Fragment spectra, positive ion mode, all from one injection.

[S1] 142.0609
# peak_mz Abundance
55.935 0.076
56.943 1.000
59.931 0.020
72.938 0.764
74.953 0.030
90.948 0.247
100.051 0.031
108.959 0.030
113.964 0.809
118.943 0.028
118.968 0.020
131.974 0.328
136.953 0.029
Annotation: Reads as inorganic or metal-containing ion. tR 0.4 min.

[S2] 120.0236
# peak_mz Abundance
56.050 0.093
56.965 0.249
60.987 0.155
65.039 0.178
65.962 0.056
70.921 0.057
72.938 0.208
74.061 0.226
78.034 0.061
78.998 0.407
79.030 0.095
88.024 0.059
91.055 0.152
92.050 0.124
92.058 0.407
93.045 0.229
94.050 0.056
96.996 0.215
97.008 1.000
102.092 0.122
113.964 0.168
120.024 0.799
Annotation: Low-mass fragments fit 56.050 C3H6N+. tR 0.5 min.

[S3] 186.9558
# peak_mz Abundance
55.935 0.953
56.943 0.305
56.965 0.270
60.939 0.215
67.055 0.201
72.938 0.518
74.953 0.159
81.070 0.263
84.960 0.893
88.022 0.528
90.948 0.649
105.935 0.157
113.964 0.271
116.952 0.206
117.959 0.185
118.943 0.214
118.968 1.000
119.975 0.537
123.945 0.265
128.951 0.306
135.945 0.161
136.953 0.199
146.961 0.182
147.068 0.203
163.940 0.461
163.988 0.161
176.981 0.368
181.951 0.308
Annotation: Reads as inorganic or metal-containing ion. tR 0.5 min.

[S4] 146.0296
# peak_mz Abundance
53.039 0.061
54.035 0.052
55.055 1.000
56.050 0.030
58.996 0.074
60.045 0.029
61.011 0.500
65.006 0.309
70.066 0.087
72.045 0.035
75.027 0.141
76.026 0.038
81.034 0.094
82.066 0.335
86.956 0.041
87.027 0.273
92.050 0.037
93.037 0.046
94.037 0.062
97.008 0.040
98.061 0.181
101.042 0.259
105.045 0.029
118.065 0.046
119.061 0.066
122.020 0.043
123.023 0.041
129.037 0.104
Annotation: Low-mass fragments fit 82.066 C5H8N+, 70.066 C4H8N+, 55.055 C4H7+, 54.035 C3H4N+, 53.039 C4H5+. tR 0.5 min.

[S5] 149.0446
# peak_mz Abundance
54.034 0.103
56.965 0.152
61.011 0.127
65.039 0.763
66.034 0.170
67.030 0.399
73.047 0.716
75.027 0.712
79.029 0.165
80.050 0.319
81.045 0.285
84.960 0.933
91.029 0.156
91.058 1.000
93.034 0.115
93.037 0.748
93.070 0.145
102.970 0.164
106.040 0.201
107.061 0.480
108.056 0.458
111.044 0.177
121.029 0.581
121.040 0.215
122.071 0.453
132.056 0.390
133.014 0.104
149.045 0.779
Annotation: The ion at 75.027 would be the monomer if this is a proton-bound dimer. Losses from the precursor: HNCO to 106.040. Low-mass fragments fit 111.044 C6H7O2+, 106.040 C5H4N3+, 91.029 C5H3N2+, 81.045 C4H5N2+, 80.050 C5H6N+, 79.029 C4H3N2+, 67.030 C3H3N2+, 66.034 C4H4N+, 54.034 C3H4N+. tR 0.5 min.

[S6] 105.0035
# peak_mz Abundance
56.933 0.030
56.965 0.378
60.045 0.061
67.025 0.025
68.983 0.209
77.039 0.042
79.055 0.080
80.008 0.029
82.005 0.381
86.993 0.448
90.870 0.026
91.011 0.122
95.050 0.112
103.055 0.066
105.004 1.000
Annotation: Losses from the precursor: H2O to 86.993, 2 H2O to 68.983. tR 0.5 min.

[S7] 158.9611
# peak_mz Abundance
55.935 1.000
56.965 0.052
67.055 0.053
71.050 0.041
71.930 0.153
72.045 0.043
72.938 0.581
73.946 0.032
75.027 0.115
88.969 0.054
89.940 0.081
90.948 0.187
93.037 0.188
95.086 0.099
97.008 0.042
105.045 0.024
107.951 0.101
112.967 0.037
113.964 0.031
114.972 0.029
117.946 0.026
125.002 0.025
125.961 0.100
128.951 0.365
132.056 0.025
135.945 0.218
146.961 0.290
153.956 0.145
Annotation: Reads as inorganic or metal-containing ion. tR 0.5 min.

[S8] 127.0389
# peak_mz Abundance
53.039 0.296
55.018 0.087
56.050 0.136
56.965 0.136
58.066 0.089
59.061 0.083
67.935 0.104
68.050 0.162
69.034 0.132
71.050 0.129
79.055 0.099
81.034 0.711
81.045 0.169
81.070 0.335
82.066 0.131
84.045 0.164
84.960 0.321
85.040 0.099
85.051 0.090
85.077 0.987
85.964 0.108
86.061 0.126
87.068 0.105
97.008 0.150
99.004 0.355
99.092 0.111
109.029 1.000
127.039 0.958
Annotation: The ion is C6H7O3+. tR 0.5 min.

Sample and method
Organism: Arabidopsis thaliana
Instrument: Q Exactive
Run details: time: 0 h after wounding; setting: ambient light; method: C18 reverse phase, positive ESI, Q Exactive; material: leaves; genotype: wild type (Col); treatment: wounding; extract: methanol-water (1:1)
Title: Athaliana WT mutant 0-6h positive mode
MassIVE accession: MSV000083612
